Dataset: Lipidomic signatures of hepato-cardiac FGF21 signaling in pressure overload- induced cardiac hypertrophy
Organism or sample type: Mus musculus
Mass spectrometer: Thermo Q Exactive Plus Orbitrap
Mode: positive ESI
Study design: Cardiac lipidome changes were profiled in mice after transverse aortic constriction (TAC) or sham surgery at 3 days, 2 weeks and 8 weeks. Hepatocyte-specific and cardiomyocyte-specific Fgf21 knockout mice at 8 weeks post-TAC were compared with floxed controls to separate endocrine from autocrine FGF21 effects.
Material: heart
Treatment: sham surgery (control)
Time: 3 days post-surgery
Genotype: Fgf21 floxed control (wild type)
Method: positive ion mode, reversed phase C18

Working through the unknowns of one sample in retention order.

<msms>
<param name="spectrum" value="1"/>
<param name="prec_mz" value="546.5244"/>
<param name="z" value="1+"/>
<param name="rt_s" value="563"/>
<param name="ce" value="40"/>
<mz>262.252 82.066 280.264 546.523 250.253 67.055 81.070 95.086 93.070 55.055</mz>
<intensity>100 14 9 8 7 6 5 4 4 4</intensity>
<label>"C18H32N+" "C5H8N+" "C18H34NO+" "precursor" "C17H32N+" "C5H7+" "C6H9+" "C7H11+" "C7H9+" "C4H7+"</label>
</msms>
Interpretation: Tentatively the lipid Cer 36:2;O2 (C36H69NO3, [M+H-H2O]+).

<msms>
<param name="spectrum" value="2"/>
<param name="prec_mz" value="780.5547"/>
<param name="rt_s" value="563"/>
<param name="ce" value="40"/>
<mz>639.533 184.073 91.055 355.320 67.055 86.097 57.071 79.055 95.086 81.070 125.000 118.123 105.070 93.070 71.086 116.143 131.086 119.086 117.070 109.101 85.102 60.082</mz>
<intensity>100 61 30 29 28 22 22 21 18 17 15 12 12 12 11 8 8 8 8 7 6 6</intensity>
<label>"C40H72NaO4+ loss of C2H8NO4P" "" "C7H7+" "C22H43O3+" "C5H7+" "C5H12N+" "C4H9+" "C6H7+" "C7H11+" "C6H9+" "" "C6H16NO+" "C8H9+" "C7H9+" "C5H11+" "C7H18N+" "C10H11+" "C9H11+" "C9H9+" "C8H13+" "C6H13+" "C3H10N+"</label>
</msms>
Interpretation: Ion formula probably C42H80NNaO8P+. This ion alone may not settle the call.

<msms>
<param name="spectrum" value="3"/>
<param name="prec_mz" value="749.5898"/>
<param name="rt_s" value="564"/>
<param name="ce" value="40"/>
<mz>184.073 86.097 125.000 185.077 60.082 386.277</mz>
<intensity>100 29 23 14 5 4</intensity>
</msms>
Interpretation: Likely the lipid PC 33:0 (C41H82NO8P, [M+H]+). The selected precursor is its M+1 isotope peak.

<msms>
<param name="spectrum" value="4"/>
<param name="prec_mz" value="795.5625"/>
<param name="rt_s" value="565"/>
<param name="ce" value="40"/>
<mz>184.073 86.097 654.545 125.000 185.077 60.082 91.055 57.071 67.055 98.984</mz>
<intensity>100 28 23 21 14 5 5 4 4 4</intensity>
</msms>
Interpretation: Fragments with one fitting formula: 91.055 C7H7+, 86.097 C5H12N+, 60.082 C3H10N+. The spectrum may be mixed.

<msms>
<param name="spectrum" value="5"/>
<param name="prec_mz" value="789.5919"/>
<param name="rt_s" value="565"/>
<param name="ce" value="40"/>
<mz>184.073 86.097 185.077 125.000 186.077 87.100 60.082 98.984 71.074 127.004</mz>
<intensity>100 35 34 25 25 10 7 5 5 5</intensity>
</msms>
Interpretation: Fragments with one fitting formula: 86.097 C5H12N+, 60.082 C3H10N+. The spectrum may be mixed.

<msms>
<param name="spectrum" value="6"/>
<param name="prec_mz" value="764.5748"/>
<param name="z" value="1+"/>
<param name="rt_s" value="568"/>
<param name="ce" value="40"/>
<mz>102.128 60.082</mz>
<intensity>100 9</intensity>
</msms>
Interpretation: Fragments with one fitting formula: 102.128 C6H16N+, 60.082 C3H10N+.

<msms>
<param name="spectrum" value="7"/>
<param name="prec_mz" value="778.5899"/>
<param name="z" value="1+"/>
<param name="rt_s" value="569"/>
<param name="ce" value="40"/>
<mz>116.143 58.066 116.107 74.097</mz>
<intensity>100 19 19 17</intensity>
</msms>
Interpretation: Fragments with one fitting formula: 116.143 C7H18N+, 74.097 C4H12N+, 58.066 C3H8N+.

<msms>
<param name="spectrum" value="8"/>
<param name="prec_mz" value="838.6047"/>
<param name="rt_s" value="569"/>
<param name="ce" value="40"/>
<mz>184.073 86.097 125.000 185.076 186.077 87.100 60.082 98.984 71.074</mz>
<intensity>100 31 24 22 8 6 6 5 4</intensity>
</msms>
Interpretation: Fragments with one fitting formula: 86.097 C5H12N+, 60.082 C3H10N+. The spectrum may be mixed.

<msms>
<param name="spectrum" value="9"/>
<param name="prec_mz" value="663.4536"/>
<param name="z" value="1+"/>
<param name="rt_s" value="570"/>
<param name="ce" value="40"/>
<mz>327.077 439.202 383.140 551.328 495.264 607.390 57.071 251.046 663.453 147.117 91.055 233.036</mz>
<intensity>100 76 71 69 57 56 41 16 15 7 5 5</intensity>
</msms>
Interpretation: Fragments with one fitting formula: 147.117 C11H15+, 91.055 C7H7+, 57.071 C4H9+.

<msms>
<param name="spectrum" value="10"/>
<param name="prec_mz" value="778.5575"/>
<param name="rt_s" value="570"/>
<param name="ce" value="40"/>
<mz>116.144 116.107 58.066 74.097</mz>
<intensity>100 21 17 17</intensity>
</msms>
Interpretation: Fragments with one fitting formula: 116.144 C7H18N+, 74.097 C4H12N+, 58.066 C3H8N+. The spectrum may be mixed.

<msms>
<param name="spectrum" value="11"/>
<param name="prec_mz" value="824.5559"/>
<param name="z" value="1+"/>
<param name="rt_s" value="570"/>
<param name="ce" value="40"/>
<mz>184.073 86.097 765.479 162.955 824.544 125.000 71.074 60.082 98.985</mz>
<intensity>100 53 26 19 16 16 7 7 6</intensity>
<label>"" "C5H12N+" "" "C2H5KO4P+" "" "" "" "C3H10N+" ""</label>
</msms>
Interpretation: Likely the lipid PC 36:2 (C44H84NO8P, [M+K]+). This ion alone may not settle the call.

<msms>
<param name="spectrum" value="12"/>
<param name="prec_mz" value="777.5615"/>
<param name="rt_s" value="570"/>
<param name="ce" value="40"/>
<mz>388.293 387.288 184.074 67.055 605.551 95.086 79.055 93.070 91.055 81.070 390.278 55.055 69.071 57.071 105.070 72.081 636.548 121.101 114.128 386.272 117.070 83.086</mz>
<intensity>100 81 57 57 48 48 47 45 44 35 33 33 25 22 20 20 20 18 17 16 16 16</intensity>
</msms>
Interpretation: Ion formula probably C45H79NO7P+. The selected precursor is its M+1 isotope peak.

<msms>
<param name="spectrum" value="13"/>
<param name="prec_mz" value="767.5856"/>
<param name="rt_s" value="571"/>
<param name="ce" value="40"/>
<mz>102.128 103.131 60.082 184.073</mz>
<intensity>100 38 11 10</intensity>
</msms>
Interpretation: Fragments with one fitting formula: 102.128 C6H16N+, 60.082 C3H10N+.

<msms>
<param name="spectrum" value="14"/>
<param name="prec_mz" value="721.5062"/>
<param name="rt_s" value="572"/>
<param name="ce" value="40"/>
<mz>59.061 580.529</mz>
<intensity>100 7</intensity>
<label>"C2H7N2+" ""</label>
</msms>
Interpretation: Ion formula probably C44H70N2O4P+. This ion alone may not settle the call.

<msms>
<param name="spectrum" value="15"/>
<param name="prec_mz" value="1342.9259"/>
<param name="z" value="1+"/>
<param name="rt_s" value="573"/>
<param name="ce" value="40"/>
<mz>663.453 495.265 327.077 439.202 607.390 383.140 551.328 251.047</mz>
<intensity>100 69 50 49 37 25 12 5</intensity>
<label>"" "" "C11H21O7P2+" "C19H37O7P2+" "" "" "" "C12H12O4P+"</label>
</msms>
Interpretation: C84H130NO8P2+; most likely C42H63O4P as [2M+NH4]+. No structure assigned. This ion alone may not settle the call.

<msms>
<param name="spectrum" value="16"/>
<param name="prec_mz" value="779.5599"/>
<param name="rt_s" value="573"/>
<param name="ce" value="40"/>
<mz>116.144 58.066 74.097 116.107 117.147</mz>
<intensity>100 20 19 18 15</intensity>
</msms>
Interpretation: Ion formula probably C45H80O8P+. This ion alone may not settle the call. Much of the strong signal is not assigned to this ion. The spectrum may be mixed.

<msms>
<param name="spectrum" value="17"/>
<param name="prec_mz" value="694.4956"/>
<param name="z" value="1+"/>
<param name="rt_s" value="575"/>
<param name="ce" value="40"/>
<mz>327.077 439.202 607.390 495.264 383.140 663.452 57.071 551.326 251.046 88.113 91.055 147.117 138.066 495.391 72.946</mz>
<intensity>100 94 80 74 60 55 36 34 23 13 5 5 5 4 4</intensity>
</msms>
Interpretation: Fragments with one fitting formula: 147.117 C11H15+, 91.055 C7H7+, 88.113 C5H14N+, 57.071 C4H9+.

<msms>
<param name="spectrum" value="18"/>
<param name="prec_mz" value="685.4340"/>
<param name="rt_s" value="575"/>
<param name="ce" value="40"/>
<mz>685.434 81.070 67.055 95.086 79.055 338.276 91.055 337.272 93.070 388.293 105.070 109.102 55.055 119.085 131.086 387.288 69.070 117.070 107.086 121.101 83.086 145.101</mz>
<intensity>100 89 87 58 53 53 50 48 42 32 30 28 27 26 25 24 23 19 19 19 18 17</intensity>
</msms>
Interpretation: Fragments with one fitting formula: 145.101 C11H13+, 131.086 C10H11+, 121.101 C9H13+, 119.085 C9H11+, 117.070 C9H9+, 109.102 C8H13+, 107.086 C8H11+, 105.070 C8H9+, 95.086 C7H11+, 93.070 C7H9+, 91.055 C7H7+, 83.086 C6H11+, 81.070 C6H9+, 79.055 C6H7+, 69.070 C5H9+, 67.055 C5H7+, 55.055 C4H7+. The spectrum may be mixed.

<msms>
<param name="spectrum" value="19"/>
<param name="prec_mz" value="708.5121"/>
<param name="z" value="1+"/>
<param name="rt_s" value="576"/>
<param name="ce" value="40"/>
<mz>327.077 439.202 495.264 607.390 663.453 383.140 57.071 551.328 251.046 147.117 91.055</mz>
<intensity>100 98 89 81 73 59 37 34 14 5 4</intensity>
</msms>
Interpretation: Fragments with one fitting formula: 147.117 C11H15+, 57.071 C4H9+.

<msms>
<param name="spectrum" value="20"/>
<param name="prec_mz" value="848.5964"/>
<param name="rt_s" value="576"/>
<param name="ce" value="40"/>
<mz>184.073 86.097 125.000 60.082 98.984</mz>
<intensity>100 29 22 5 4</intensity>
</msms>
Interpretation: Fragments with one fitting formula: 86.097 C5H12N+, 60.082 C3H10N+. The spectrum may be mixed.

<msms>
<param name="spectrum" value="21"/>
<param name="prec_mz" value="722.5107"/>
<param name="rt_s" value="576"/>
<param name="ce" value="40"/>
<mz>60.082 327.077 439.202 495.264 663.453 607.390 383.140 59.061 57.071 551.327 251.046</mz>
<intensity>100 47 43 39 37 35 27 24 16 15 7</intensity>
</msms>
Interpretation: Ion formula probably C43H73KNO5+. This ion alone may not settle the call. Much of the strong signal is not assigned to this ion. The spectrum may be mixed.

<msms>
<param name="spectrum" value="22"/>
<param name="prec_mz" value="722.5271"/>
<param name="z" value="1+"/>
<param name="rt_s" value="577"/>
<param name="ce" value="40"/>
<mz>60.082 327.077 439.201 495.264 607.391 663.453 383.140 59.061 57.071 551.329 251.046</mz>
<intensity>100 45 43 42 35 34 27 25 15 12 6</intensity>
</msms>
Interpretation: Fragments with one fitting formula: 60.082 C3H10N+, 59.061 C2H7N2+, 57.071 C4H9+.
